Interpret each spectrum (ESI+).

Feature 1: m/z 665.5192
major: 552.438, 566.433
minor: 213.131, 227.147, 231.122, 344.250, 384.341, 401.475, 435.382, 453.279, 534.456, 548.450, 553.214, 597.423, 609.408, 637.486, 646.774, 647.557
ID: C37H69N4O6+; most likely C37H68N4O6 as [M+H]+. No structure assigned. This scan alone may not settle the call. Observed at 12.4 min.
Peak formulas, by exact mass: 637.486 C35H65N4O6+ | 435.382 C28H51O3+ | 344.250 C26H32+• | 231.122 C11H19O5+

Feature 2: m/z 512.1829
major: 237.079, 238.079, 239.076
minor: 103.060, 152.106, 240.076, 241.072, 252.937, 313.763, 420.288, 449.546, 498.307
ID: Formula candidates: C20H31N3NaO11+ 0.23. Observed at 12.5 min.

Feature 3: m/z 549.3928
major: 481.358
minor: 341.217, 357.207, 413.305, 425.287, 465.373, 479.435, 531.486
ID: Best ion formula, uncertain: C36H53O4+. This scan alone may not settle the call. Some main peaks are unassigned, so the spectrum may be mixed. Observed at 12.5 min.

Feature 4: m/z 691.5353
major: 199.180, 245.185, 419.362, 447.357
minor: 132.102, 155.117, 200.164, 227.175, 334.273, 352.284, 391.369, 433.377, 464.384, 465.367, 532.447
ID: Best ion formula, uncertain: C39H71N4O6+. Observed at 12.5 min.
Peak formulas, by exact mass: 465.367 C27H49N2O4+ | 447.357 C27H47N2O3+ | 419.362 C26H47N2O2+ | 352.284 C21H38NO3+ | 334.273 C21H36NO2+ | 245.185 C12H25N2O3+ | 227.175 C12H23N2O2+ | 199.180 C11H23N2O+ | 132.102 C6H14NO2+

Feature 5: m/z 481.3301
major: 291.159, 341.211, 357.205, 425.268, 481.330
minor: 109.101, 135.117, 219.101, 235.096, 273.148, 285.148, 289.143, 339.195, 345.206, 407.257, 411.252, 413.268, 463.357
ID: Best ion formula, uncertain: C31H45O4+. Observed at 12.4 min.
Peak formulas, by exact mass: 481.330 C31H45O4+ precursor | 425.268 C27H37O4+ | 413.268 C26H37O4+ | 407.257 C27H35O3+ | 357.205 C22H29O4+ | 341.211 C22H29O3+ | 291.159 C17H23O4+ | 285.148 C18H21O3+ | 235.096 C13H15O4+

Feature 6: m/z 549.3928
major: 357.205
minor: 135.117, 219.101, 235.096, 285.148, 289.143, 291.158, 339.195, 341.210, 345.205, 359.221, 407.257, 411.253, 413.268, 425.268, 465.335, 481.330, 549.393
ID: Best ion formula, uncertain: C36H53O4+. Observed at 12.5 min.
Peak formulas, by exact mass: 549.393 C36H53O4+ precursor | 481.330 C31H45O4+ | 425.268 C27H37O4+ | 413.268 C26H37O4+ | 357.205 C22H29O4+ | 341.210 C22H29O3+ | 291.158 C17H23O4+ | 285.148 C18H21O3+ | 235.096 C13H15O4+ | 135.117 C10H15+

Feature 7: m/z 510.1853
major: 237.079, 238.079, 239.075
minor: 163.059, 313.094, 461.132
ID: Formula candidates: C26H28N3O8+ 0.13. Observed at 12.6 min.

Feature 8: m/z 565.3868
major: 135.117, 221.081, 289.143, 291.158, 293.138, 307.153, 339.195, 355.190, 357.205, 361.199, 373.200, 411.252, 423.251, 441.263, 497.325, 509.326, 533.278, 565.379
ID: Precursor loses C4H8 to 509.326, C5H8 to 497.325. Low-mass fragments fit 135.117 C10H15+. Observed at 12.4 min.

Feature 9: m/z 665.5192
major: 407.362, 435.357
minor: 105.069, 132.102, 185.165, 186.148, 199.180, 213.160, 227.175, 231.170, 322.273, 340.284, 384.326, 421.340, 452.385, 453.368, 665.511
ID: C37H69N4O6+; most likely C37H68N4O6 as [M+H]+. No structure assigned. Observed at 12.4 min.
Peak formulas, by exact mass: 453.368 C26H49N2O4+ | 435.357 C26H47N2O3+ | 407.362 C25H47N2O2+ | 384.326 C26H42NO+ | 322.273 C20H36NO2+ | 231.170 C11H23N2O3+ | 227.175 C12H23N2O2+ | 213.160 C11H21N2O2+ | 199.180 C11H23N2O+ | 185.165 C10H21N2O+

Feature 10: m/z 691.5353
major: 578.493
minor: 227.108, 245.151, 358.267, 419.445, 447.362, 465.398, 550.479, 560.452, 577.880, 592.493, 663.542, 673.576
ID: Likely inorganic or metal-containing ion. This scan alone may not settle the call. Observed at 12.5 min.

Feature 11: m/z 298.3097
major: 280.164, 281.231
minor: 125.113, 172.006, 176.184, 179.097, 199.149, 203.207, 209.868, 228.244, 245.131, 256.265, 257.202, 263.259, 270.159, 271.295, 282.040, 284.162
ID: Best ion formula, uncertain: C19H40NO+. Some main peaks are unassigned, so the spectrum may be mixed. Observed at 12.6 min.

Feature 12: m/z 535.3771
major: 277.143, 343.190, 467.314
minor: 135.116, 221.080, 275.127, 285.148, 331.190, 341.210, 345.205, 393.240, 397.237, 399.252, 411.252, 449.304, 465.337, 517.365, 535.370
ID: Best ion formula, uncertain: C35H51O4+. Observed at 12.5 min.
Peak formulas, by exact mass: 517.365 C35H49O3+ | 467.314 C30H43O4+ | 449.304 C30H41O3+ | 411.252 C26H35O4+ | 399.252 C25H35O4+ | 393.240 C26H33O3+ | 343.190 C21H27O4+ | 341.210 C22H29O3+ | 285.148 C18H21O3+ | 277.143 C16H21O4+ | 221.080 C12H13O4+ | 135.116 C10H15+

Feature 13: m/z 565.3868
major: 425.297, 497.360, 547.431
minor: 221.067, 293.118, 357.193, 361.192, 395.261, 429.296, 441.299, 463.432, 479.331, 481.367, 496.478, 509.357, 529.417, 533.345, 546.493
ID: Best ion formula, uncertain: C36H53O5+. This scan alone may not settle the call. Some main peaks are unassigned, so the spectrum may be mixed. Observed at 12.4 min.

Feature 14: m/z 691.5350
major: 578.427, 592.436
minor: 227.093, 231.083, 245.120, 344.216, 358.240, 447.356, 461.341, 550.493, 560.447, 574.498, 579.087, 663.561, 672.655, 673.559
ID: Likely inorganic or metal-containing ion. This scan alone may not settle the call. Observed at 12.6 min.

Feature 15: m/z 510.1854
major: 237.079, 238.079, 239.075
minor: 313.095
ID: Formula candidates: C17H36NO14S+ 0.21. Observed at 12.5 min.

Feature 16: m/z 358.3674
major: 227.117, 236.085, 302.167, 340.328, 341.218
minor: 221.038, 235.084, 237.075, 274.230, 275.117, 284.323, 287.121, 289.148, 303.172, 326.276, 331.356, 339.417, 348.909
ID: Best ion formula, uncertain: C22H48NO2+. This scan alone may not settle the call. Observed at 12.6 min.

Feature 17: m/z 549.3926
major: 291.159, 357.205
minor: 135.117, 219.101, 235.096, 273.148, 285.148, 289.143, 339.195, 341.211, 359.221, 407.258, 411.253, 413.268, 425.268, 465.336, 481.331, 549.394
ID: Best ion formula, uncertain: C36H53O4+. Observed at 12.7 min.
Peak formulas, by exact mass: 549.394 C36H53O4+ precursor | 481.331 C31H45O4+ | 425.268 C27H37O4+ | 413.268 C26H37O4+ | 411.253 C26H35O4+ | 407.258 C27H35O3+ | 357.205 C22H29O4+ | 341.211 C22H29O3+ | 291.159 C17H23O4+ | 285.148 C18H21O3+ | 235.096 C13H15O4+

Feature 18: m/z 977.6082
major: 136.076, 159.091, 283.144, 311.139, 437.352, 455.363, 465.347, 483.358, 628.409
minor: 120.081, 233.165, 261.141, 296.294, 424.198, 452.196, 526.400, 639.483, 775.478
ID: Low-mass fragments fit 159.091 C10H11N2+, 136.076 C8H10NO+, 120.081 C8H10N+. Possible markers: 159.091 (tryptophan immonium), 136.076 (tyrosine immonium), 120.081 (phenylalanine immonium). Observed at 12.6 min.

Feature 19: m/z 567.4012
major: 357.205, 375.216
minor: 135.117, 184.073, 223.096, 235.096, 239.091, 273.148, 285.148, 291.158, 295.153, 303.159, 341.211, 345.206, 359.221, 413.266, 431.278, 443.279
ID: C36H55O5+; most likely C36H54O5 as [M+H]+. No structure assigned. Observed at 12.4 min.
Peak formulas, by exact mass: 443.279 C27H39O5+ | 431.278 C26H39O5+ | 413.266 C26H37O4+ | 375.216 C22H31O5+ | 359.221 C22H31O4+ | 357.205 C22H29O4+ | 345.206 C21H29O4+ | 341.211 C22H29O3+ | 303.159 C18H23O4+ | 295.153 C16H23O5+ | 291.158 C17H23O4+ | 285.148 C18H21O3+ | 273.148 C17H21O3+ | 239.091 C12H15O5+ | 235.096 C13H15O4+ | 223.096 C12H15O4+ | 135.117 C10H15+
Possible structures for C36H54O5 [M+H]+ (probability): CCC(C)C(=O)C12C(=O)C3(CC=C(C)CCC=C(C)C)CC(CC(C(C)(C)O)C(CC=C(C)C)(C3=O)C1=O)C2(C)C, p=6% | CCC(C)C(=O)C1C(=O)C2(CC=C(C)C)OC(=O)C(CC=C(C)CCC=C(C)C)(CC(CC=C(C)C)C1(C)C)C2=O, p=4% | none of these, p=90%

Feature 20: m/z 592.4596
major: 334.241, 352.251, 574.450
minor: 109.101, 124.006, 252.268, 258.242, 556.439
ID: Tentatively CC(C)CCCCCCCCCCCC(O)C(CS(=O)(=O)O)NC(=O)C(O)CCCCCCCCCCC(C)C or a related isomer (C32H65NO6S, [M+H]+). Class: Fatty Acyls. Observed at 12.6 min.
Peak formulas, by exact mass: 574.450 C32H64NO5S+ | 352.251 C17H38NO4S+ | 334.241 C17H36NO3S+ | 258.242 C15H32NO2+ | 124.006 C2H6NO3S+
Possible structures for C32H65NO6S [M+H]+ (probability): CC(C)CCCCCCCCCCCC(O)C(CS(=O)(=O)O)NC(=O)C(O)CCCCCCCCCCC(C)C, p=40% | CCCCCCCCCCCCCCC(O)C(CS(=O)(=O)O)NC(=O)C(O)CCCCCCCCCCCCC, p=10% | none of these, p=50%

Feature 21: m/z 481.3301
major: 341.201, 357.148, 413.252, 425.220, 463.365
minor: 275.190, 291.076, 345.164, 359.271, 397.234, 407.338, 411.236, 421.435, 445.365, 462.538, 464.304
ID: Best ion formula, uncertain: C31H45O4+. This scan alone may not settle the call. Some main peaks are unassigned, so the spectrum may be mixed. Observed at 12.4 min.

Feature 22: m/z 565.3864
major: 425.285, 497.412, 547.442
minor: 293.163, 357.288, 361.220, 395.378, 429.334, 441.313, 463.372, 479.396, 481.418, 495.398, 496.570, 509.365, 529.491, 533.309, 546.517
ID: Best ion formula, uncertain: C36H53O5+. This scan alone may not settle the call. Some main peaks are unassigned, so the spectrum may be mixed. Observed at 12.5 min.

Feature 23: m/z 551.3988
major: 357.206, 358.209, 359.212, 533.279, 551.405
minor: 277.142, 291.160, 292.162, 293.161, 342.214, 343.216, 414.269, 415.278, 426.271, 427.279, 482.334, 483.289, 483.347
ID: Best ion formula, uncertain: C36H53O4+. The selected precursor is its M+2 isotope peak. Observed at 12.4 min.

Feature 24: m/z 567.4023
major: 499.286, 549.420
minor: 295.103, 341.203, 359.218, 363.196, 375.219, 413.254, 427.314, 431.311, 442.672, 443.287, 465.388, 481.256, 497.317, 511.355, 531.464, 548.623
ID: Best ion formula, uncertain: C36H55O5+. This scan alone may not settle the call. Some main peaks are unassigned, so the spectrum may be mixed. Observed at 12.5 min.

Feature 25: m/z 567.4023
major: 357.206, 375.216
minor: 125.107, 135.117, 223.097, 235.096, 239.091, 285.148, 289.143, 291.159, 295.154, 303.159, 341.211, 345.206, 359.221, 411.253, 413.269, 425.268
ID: C36H55O5+; most likely C36H54O5 as [M+H]+. No structure assigned. Observed at 12.5 min.
Peak formulas, by exact mass: 425.268 C27H37O4+ | 413.269 C26H37O4+ | 411.253 C26H35O4+ | 375.216 C22H31O5+ | 359.221 C22H31O4+ | 357.206 C22H29O4+ | 345.206 C21H29O4+ | 341.211 C22H29O3+ | 303.159 C18H23O4+ | 295.154 C16H23O5+ | 291.159 C17H23O4+ | 289.143 C17H21O4+ | 285.148 C18H21O3+ | 239.091 C12H15O5+ | 235.096 C13H15O4+ | 223.097 C12H15O4+ | 135.117 C10H15+
Possible structures for C36H54O5 [M+H]+ (probability): CCC(C)C(=O)C12C(=O)C3(CC=C(C)CCC=C(C)C)CC(CC(C(C)(C)O)C(CC=C(C)C)(C3=O)C1=O)C2(C)C, p=6% | CCC(C)C(=O)C1C(=O)C2(CC=C(C)C)OC(=O)C(CC=C(C)CCC=C(C)C)(CC(CC=C(C)C)C1(C)C)C2=O, p=4% | none of these, p=90%

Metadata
Source given for the study: soil microbial community
Acquired on: LTQ Orbitrap Velos Pro
Material: arid grassland soil
Time: 180 min after wet-up
Method: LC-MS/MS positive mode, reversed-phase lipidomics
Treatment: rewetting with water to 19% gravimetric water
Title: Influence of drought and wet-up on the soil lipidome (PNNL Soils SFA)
Tags: soil lipidomics, drought, wet-up
Accession: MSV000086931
